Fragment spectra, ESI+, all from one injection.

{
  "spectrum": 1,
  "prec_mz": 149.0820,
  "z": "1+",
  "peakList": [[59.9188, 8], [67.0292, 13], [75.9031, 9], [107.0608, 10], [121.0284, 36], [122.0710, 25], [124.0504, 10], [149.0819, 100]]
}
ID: Ion C7H9N4+, likely [M+H]+ of C7H8N4; structure open. Eluted at 15.6 min.

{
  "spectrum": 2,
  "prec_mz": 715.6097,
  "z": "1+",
  "peakList": [[72.0806, 3], [72.9480, 6], [86.0963, 29, "C5H12N+"], [92.0795, 4], [104.1069, 51, "C5H14NO+"], [123.1163, 3], [184.0733, 100, "C5H15NO4P+"], [266.2841, 25, "C18H36N+"], [308.2928, 5], [532.5452, 59, "C36H70NO+"], [584.0137, 3], [656.5370, 87, "C38H75NO5P+ loss of C3H9N"], [673.1055, 4], [715.6102, 73, "precursor"]]
}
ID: Ion C41H84N2O5P+, likely [M+H-H2O]+ of C41H85N2O6P; structure open. Eluted at 15.7 min.

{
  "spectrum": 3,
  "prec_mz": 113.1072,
  "peakList": [[58.0653, 7, "C3H8N+ loss of C3H5N"], [69.0448, 100, "C3H5N2+ loss of C3H8"], [70.0653, 31, "C4H8N+ loss of C2H5N"], [71.0604, 8, "C3H7N2+ loss of C3H6"], [72.0809, 11, "C4H10N+ loss of C2H3N"], [83.0724, 5], [90.0005, 40], [96.0805, 30, "C6H10N+ loss of NH3"], [96.9188, 6], [96.9254, 5], [99.0058, 54], [101.9669, 6], [108.0114, 7], [113.1072, 36, "precursor"]]
}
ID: Ion C6H13N2+, likely [M+H]+ of C6H12N2; structure open. Eluted at 15.7 min.

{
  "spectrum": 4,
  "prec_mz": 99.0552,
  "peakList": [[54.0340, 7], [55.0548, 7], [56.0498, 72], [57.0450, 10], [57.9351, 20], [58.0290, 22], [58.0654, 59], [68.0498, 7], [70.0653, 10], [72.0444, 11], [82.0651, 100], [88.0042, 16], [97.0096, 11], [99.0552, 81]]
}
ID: Ion C4H7N2O+, likely [M+H]+ of C4H6N2O; structure open. Eluted at 15.7 min.

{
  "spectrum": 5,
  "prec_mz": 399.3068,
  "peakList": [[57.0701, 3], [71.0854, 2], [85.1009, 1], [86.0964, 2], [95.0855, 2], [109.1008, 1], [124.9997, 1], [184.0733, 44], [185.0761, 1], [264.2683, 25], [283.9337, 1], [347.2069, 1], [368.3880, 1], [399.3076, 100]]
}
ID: Fragments with one fitting formula: 86.0964 C5H12N+, 71.0854 C5H11+, 57.0701 C4H9+. No formula scored well. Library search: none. Eluted at 15.7 min.

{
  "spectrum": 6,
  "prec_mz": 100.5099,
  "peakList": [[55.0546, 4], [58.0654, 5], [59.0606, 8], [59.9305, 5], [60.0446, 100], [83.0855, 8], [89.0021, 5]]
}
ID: No formula scored well. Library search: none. Eluted at 15.9 min.

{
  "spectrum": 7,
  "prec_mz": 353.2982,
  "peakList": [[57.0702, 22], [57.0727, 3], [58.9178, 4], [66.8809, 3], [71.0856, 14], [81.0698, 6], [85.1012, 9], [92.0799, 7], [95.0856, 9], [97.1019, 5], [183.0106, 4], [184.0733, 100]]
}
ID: Fragments with one fitting formula: 95.0856 C7H11+, 85.1012 C6H13+, 81.0698 C6H9+, 71.0856 C5H11+, 57.0702 C4H9+. No formula scored well. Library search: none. Eluted at 15.9 min.

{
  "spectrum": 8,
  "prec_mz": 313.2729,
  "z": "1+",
  "peakList": [[57.0338, 8, "C3H5O+"], [57.0702, 29, "C4H9+"], [69.0701, 4, "C5H9+"], [71.0856, 23, "C5H11+"], [81.0699, 6, "C6H9+"], [83.0854, 9, "C6H11+"], [85.1009, 19, "C6H13+"], [95.0856, 15, "C7H11+"], [97.1013, 4, "C7H13+"], [109.1009, 11, "C8H13+"], [137.1324, 3, "C10H17+"], [257.1175, 5], [257.2467, 5, "C16H33O2+ loss of C3H4O"], [313.2733, 100, "precursor"]]
}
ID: Probably MG 16:0, C19H38O4, as [M+H-H2O]+. Eluted at 16.0 min.

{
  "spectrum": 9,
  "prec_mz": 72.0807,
  "peakList": [[50.8570, 2], [53.9279, 2], [55.0545, 27, "C4H7+ loss of NH3"], [56.0498, 2, "C3H6N+ loss of CH4"], [57.0576, 12], [72.0808, 100, "precursor"]]
}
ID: Ion C4H10N+, likely [M+H]+ of C4H9N; structure open. Eluted at 16.0 min.

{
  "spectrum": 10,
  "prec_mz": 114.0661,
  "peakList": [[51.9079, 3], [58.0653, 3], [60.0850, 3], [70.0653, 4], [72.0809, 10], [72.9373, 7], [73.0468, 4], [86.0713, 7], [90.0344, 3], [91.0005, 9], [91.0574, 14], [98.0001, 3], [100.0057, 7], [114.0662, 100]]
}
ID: Ion formula C4H8N3O+; adduct and structure open. This scan alone may not settle the call. Eluted at 16.2 min.

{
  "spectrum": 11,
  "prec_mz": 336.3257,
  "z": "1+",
  "peakList": [[57.0702, 13, "C4H9+"], [69.0701, 14, "C5H9+"], [81.0698, 30, "C6H9+"], [83.0855, 24, "C6H11+"], [95.0854, 47, "C7H11+"], [97.1010, 28, "C7H13+"], [109.1014, 34, "C8H13+"], [114.0914, 13, "C6H12NO+"], [121.1010, 15, "C9H13+"], [135.1168, 13, "C10H15+"], [137.1324, 17, "C10H17+"], [301.2892, 35, "C22H37+ loss of H2O + NH3"], [319.2991, 100, "C22H39O+ loss of NH3"], [336.3249, 62, "precursor"]]
}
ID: Tentatively the lipid FA 22:2 amide (C22H41NO, [M+H]+). Eluted at 16.2 min.

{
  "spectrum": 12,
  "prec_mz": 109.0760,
  "peakList": [[67.0544, 13, "C5H7+ loss of CH2N2"], [68.0495, 13, "C4H6N+ loss of C2H3N"], [82.0650, 13, "C5H8N+ loss of HCN"], [86.0062, 14], [92.0495, 7, "C6H6N+ loss of NH3"], [109.0761, 100, "precursor"]]
}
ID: Ion formula C6H9N2+; adduct and structure open. Likely class: Diazines. Eluted at 16.2 min.

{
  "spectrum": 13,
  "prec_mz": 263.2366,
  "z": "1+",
  "peakList": [[67.0543, 9, "C5H7+"], [81.0697, 18, "C6H9+"], [83.0853, 8, "C6H11+"], [95.0854, 21, "C7H11+"], [109.1013, 20, "C8H13+"], [119.0855, 11, "C9H11+"], [121.1013, 13, "C9H13+"], [123.1167, 15, "C9H15+"], [133.1014, 13, "C10H13+"], [135.1168, 11, "C10H15+"], [149.1327, 11, "C11H17+"], [161.1325, 10, "C12H17+"], [245.2260, 56, "C18H29+ loss of H2O"], [263.2369, 100, "precursor"]]
}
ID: Tentatively the lipid FA 18:2 (C18H32O2, [M+H-H2O]+). Eluted at 16.4 min.

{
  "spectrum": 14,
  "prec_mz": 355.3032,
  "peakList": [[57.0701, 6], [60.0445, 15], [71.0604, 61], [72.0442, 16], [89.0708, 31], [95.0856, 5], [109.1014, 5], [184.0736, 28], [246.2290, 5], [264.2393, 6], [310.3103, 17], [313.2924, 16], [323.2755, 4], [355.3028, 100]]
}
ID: Precursor loses C2H2O to 313.2924. Fragments with one fitting formula: 109.1014 C8H13+, 95.0856 C7H11+, 89.0708 C3H9N2O+, 72.0442 C3H6NO+, 71.0604 C3H7N2+, 60.0445 C2H6NO+, 57.0701 C4H9+. No formula scored well. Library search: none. Eluted at 16.4 min.

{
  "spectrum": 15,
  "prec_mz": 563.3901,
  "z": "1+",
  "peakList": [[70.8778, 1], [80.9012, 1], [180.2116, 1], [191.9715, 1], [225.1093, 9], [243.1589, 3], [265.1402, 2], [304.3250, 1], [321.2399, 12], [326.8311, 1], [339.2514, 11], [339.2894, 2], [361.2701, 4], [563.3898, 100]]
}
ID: Tentative formulas, best first: C31H56NaO7+ (score 0.10, explains 70%). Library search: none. Eluted at 16.5 min.

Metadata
Source: Homo sapiens
Preparation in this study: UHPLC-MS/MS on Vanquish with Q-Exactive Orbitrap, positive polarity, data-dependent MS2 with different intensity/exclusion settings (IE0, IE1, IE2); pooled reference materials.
Material: serum (reference material SRM 971)
Method: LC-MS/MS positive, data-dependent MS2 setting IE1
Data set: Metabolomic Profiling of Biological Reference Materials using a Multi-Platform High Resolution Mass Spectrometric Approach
